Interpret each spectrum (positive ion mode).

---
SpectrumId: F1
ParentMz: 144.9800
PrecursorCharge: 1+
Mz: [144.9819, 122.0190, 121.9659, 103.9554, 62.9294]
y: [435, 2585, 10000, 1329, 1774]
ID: Reads as inorganic or metal-containing ion. Estimated probability 0.80. RT 6.9 min.

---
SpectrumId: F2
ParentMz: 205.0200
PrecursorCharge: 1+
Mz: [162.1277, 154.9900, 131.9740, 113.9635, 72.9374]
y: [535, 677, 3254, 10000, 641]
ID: Reads as inorganic or metal-containing ion. Estimated probability 0.80. RT 6.9 min.

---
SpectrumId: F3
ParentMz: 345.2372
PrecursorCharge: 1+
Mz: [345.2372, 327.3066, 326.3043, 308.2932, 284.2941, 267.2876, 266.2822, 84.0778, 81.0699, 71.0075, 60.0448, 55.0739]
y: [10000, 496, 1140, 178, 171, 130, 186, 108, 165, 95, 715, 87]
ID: Low-mass fragments fit 81.0699 C6H9+, 60.0448 C2H6NO+. RT 7.0 min.

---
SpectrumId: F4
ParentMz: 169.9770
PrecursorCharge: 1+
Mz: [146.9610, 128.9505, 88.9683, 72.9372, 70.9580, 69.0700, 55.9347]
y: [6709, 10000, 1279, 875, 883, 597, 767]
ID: Reads as inorganic or metal-containing ion. Estimated probability 0.80. RT 7.0 min.

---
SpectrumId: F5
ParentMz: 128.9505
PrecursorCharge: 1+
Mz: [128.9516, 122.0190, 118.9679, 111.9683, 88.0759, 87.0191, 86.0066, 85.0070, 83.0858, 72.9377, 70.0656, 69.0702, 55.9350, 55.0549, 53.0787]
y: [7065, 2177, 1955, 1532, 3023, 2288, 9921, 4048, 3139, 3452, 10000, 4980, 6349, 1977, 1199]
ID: Probably not a sample metabolite as such: iron adduct ion, FeC2H3NO2+. A better scan would help confirm this. Estimated probability 0.95. RT 7.0 min.

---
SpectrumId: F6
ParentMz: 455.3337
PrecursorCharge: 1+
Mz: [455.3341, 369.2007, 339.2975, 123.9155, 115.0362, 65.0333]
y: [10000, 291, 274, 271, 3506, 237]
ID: Best ion formula, uncertain: C24H48NaO6+. Estimated probability 0.89. RT 7.0 min.
Assigned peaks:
  455.3341: C24H48NaO6+ precursor
  115.0362: C3H8NaO3+

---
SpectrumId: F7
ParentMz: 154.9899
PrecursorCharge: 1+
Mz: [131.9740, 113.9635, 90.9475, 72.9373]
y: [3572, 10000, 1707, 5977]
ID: Reads as inorganic or metal-containing ion. Estimated probability 0.80. RT 7.0 min.

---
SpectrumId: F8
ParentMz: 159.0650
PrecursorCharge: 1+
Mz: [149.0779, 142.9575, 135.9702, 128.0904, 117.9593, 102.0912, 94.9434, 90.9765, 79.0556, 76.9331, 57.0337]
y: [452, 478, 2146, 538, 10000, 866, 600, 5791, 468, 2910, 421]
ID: Reads as inorganic or metal-containing ion. Estimated probability 0.80. RT 7.1 min.

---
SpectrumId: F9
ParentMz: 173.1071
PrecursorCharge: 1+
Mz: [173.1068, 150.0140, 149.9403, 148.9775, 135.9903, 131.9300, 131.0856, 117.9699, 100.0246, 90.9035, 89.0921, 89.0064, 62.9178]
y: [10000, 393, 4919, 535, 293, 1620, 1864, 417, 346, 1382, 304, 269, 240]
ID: Reads as inorganic or metal-containing ion. A better scan would help confirm this. Estimated probability 0.78. RT 7.1 min.

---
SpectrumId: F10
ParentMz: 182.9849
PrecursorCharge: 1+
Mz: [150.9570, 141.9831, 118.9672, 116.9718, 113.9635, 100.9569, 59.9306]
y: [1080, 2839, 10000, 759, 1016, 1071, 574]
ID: Reads as inorganic or metal-containing ion. Estimated probability 0.80. RT 7.2 min.

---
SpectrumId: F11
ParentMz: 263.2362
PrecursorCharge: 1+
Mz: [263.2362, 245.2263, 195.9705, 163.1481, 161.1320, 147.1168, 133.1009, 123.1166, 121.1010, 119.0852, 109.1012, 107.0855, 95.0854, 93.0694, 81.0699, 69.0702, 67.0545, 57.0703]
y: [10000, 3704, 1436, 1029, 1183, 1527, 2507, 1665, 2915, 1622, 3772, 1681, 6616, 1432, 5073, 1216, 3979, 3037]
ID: Ion formula C18H31O+; adduct and structure open. Class: Fatty Acyls. Estimated probability 1.00. RT 7.2 min.
Assigned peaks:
  263.2362: C18H31O+ precursor
  245.2263: C18H29+ (H2O lost)
  163.1481: C12H19+
  161.1320: C12H17+
  147.1168: C11H15+
  133.1009: C10H13+
  123.1166: C9H15+
  121.1010: C9H13+
  119.0852: C9H11+
  109.1012: C8H13+
  107.0855: C8H11+
  95.0854: C7H11+
  93.0694: C7H9+
  81.0699: C6H9+
  69.0702: C5H9+
  67.0545: C5H7+
  57.0703: C4H9+

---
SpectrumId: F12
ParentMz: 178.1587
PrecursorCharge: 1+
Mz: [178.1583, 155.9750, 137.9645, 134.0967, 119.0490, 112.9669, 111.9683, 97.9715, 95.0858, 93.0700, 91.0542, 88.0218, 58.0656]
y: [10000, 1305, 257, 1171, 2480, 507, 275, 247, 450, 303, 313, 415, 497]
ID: Best ion formula, uncertain: C12H20N+. RT 7.2 min.

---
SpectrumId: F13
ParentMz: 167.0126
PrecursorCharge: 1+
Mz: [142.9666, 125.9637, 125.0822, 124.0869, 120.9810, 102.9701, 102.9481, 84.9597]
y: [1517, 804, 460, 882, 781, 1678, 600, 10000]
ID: Reads as inorganic or metal-containing ion. Estimated probability 0.80. RT 7.2 min.

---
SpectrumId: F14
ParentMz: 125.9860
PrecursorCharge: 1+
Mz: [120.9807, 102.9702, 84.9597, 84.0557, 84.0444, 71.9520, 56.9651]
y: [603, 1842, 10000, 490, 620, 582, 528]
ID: Probably not a sample metabolite as such: calcium adduct ion, CaC3H4NO2+. Estimated probability 0.65. RT 7.2 min.

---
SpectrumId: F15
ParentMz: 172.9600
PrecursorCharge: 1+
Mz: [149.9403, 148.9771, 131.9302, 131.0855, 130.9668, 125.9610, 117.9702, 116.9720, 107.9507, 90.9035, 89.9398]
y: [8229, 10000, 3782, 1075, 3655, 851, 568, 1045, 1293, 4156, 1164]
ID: Reads as inorganic or metal-containing ion. Estimated probability 0.80. RT 7.2 min.

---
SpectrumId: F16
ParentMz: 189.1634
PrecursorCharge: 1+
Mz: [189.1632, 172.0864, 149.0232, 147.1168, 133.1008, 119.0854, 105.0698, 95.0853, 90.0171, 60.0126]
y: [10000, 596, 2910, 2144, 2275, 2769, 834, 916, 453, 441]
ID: Ion formula C14H21+; adduct and structure open. Estimated probability 1.00. RT 7.2 min.
Assigned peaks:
  189.1632: C14H21+ precursor
  147.1168: C11H15+ (C3H6 lost)
  133.1008: C10H13+ (C4H8 lost)
  119.0854: C9H11+ (C5H10 lost)
  105.0698: C8H9+ (C6H12 lost)
  95.0853: C7H11+ (C7H10 lost)
Possible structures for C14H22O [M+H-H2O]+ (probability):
  C=C(C)C1CCC2(C)CCC(O)C=C2C1 (4%)
  CC1=CC2(C=CC(C)O2)C(C(C)C)CC1 (3%)
  7,7-dimethyl-6-methylidenetricyclo[6.2.1.01,5]undecan-3-ol, C=C1C2CC(O)CC23CCC(C3)C1(C)C (3%)
  none of these (90%)

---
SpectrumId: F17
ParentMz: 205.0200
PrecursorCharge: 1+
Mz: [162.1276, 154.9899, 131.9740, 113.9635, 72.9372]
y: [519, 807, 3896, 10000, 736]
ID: Reads as inorganic or metal-containing ion. Estimated probability 0.80. RT 7.4 min.

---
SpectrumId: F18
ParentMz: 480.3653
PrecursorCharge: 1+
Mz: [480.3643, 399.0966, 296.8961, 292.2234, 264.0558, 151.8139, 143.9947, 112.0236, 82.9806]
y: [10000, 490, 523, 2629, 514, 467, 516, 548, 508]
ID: Ion formula C26H51NNaO5+; adduct and structure open. A better scan would help confirm this. Estimated probability 0.95. RT 7.4 min.
Assigned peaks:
  480.3643: C26H51NNaO5+ precursor
  292.2234: C16H31NNaO2+
  112.0236: CH6NO5+

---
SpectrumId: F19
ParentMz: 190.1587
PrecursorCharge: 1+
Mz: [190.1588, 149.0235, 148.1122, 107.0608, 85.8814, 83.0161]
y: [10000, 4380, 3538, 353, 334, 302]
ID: Best ion formula, uncertain: C13H20N+. RT 7.4 min.

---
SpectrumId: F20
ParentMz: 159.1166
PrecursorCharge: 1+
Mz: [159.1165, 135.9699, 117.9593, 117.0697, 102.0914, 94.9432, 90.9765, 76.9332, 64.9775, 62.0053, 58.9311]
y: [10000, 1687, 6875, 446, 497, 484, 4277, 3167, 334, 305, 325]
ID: Best ion formula, uncertain: C12H15+. May be an in-source fragment. RT 7.5 min.

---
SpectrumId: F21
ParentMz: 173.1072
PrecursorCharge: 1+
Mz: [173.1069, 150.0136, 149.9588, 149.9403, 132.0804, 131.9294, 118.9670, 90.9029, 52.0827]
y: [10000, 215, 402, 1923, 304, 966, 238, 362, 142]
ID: Reads as inorganic or metal-containing ion. Estimated probability 0.80. RT 7.5 min.

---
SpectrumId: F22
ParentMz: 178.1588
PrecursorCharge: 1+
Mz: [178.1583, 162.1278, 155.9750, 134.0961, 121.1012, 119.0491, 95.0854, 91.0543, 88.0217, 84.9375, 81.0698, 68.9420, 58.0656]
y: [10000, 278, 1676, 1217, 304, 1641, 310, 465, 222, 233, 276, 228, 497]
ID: Best ion formula, uncertain: C12H20N+. RT 7.5 min.

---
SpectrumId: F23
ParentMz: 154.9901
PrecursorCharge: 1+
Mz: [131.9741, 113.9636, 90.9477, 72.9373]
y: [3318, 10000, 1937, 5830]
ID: Reads as inorganic or metal-containing ion. Estimated probability 0.80. RT 7.6 min.

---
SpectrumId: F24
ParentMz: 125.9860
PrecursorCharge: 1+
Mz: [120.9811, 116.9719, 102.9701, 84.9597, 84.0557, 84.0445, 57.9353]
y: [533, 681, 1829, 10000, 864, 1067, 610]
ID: Probably not a sample metabolite as such: calcium adduct ion, CaC3H4NO2+. Estimated probability 0.65. RT 7.6 min.

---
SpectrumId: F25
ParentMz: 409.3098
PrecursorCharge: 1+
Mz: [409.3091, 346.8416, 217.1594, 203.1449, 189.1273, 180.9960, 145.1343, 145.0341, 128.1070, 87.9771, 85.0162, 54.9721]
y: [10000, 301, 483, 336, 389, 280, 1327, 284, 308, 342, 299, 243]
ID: Best ion formula, uncertain: C28H41O2+. A better scan would help confirm this. RT 7.6 min.

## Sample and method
Source: Rattus
MS platform: Q Exactive
Preparation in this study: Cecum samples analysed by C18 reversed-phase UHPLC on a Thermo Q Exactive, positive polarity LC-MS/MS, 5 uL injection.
Material: cecum
Method: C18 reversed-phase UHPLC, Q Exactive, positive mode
Study: SEED - Rat Cecum
